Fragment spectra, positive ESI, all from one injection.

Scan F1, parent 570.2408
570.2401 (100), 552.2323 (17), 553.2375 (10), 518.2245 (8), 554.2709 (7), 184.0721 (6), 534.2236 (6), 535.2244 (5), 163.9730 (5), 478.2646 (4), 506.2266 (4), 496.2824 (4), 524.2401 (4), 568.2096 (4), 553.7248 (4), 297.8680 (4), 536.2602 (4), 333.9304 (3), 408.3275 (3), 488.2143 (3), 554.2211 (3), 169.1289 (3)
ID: Losses from the precursor: H2O to 552.2323, CH2O2 + H2O to 506.2266. Ranked ion formulas (unconfirmed): C30H37FN3O5S+ (score 0.10, explains 69%). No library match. It comes off at 5.2 min.

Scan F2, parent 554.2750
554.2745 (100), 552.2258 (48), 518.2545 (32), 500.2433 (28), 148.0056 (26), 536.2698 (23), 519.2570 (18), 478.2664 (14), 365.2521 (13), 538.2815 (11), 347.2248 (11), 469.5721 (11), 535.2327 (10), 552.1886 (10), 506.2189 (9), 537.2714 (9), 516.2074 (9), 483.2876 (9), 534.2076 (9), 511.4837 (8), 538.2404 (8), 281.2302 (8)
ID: The ion is C26H45NNaO8S+. Likely class: Steroids and steroid derivatives. Confidence 0.95. It comes off at 5.2 min.
Fragment ions: 148.0056 C4H6NO3S+; 281.2302 C18H33S+; 478.2664 C26H40NO5S+; 536.2698 C26H43NNaO7S+; 554.2745 C26H45NNaO8S+ precursor

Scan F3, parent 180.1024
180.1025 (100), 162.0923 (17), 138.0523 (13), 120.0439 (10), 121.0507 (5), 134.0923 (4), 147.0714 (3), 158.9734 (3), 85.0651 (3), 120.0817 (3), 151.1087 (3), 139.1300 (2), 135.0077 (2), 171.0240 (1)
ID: Likely formula C10H13NO2 ([M+H]+, ion C10H14NO2+). A better scan would help confirm this. Confidence 0.89. It comes off at 5.3 min.
Fragment ions: 85.0651 C5H9O+; 120.0439 C7H6NO+; 120.0817 C8H10N+; 162.0923 C10H12NO+; 180.1025 C10H14NO2+ precursor

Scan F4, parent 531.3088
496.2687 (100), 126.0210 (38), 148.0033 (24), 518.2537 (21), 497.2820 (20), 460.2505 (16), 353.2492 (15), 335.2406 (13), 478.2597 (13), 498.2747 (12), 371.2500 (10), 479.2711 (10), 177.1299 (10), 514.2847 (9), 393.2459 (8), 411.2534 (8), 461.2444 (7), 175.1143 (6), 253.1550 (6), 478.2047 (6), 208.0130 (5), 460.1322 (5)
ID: Ion formula probably C26H47N2O7S+. Confidence 0.62. It comes off at 5.3 min.
Chance of each structure for C26H43NO7S [M+NH4]+: CC(CCC(=O)NCCS(=O)(=O)O)C1CCC2C3C(=O)C(O)C4CC(O)CCC4(C)C3CCC12C (in silico) 0.12; 7-oxo-taurodeoxycholate, CC(CCC(=O)NCCS(=O)(=O)O)C1CCC2C3C(=O)CC4CC(O)CCC4(C)C3CC(O)C12C 0.04; not listed 0.84
Fragment ions: 175.1143 C9H19OS+; 177.1299 C9H21OS+; 253.1550 C13H21N2O3+; 335.2406 C21H35OS+; 393.2459 C23H37O3S+; 411.2534 C18H39N2O6S+; 460.2505 C26H38NO4S+; 478.2597 C26H40NO5S+; 479.2711 C26H41NO5S+•; 497.2820 C26H43NO6S+•; 514.2847 C26H44NO7S+

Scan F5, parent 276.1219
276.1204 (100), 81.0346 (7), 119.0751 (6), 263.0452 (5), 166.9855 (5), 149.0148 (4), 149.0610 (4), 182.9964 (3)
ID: Ion formula probably C13H19NNaO4+. This ion alone may not settle the call. It comes off at 5.4 min.

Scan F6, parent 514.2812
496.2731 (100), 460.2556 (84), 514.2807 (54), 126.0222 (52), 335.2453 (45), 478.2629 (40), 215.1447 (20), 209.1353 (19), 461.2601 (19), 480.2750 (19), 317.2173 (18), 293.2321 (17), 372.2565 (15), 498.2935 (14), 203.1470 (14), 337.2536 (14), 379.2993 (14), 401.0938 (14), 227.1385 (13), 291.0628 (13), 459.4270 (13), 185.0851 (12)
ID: Likely formula C26H43NO7S ([M+H]+, ion C26H44NO7S+). Likely class: Steroids and steroid derivatives. A better scan would help confirm this. Confidence 0.75. It comes off at 5.4 min.
Chance of each structure for C26H43NO7S [M+H]+: CC(CCC(=O)NCCS(=O)(=O)O)C1CCC2C3C(=O)C(O)C4CC(O)CCC4(C)C3CCC12C (in silico) 0.09; 7-oxo-taurodeoxycholate, CC(CCC(=O)NCCS(=O)(=O)O)C1CCC2C3C(=O)CC4CC(O)CCC4(C)C3CC(O)C12C 0.07; not listed 0.84
Fragment ions: 126.0222 C2H8NO3S+; 185.0851 C12H11NO+•; 203.1470 C11H23OS+; 209.1353 C13H21S+; 215.1447 C15H19O+; 335.2453 C17H35O6+; 337.2536 C24H33O+; 460.2556 C26H38NO4S+; 478.2629 C26H40NO5S+; 496.2731 C26H42NO6S+; 514.2807 C26H44NO7S+ precursor

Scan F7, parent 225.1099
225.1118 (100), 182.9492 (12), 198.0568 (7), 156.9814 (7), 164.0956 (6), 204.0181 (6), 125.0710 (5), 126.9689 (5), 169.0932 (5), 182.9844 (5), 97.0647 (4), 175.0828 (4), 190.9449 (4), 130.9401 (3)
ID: Ion formula probably C10H18NaO4+. This ion alone may not settle the call. It comes off at 5.4 min.

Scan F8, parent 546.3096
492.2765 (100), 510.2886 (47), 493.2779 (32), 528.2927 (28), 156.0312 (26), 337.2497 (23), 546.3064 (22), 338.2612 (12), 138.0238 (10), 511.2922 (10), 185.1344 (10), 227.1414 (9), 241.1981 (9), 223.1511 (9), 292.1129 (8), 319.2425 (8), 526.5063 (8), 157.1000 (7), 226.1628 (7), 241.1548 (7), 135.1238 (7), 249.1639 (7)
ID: Tentatively CC(CCC(=O)NC(CO)CS(=O)(=O)O)C1CCC2C3C(O)CC4CC(O)CCC4(C)C3CC(O)C12C (C27H47NO8S, [M+H]+). Likely class: Steroids and steroid derivatives. A better scan would help confirm this. Confidence 0.65. It comes off at 5.5 min.
Chance of each structure for C27H47NO8S [M+H]+: CC(CCC(=O)NC(CO)CS(=O)(=O)O)C1CCC2C3C(O)CC4CC(O)CCC4(C)C3CC(O)C12C 0.65; not listed 0.35
Fragment ions: 223.1511 C14H23S+; 226.1628 C13H24NS+; 241.1981 C15H29S+; 249.1639 C19H21+; 319.2425 C24H31+; 338.2612 C24H34O+•; 492.2765 C27H42NO5S+; 510.2886 C27H44NO6S+; 546.3064 C27H48NO8S+ precursor

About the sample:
Sample origin: Mus musculus
Acquired on: maXis
Material: liver
Treatment: poly I:C, no Streptococcus
Title: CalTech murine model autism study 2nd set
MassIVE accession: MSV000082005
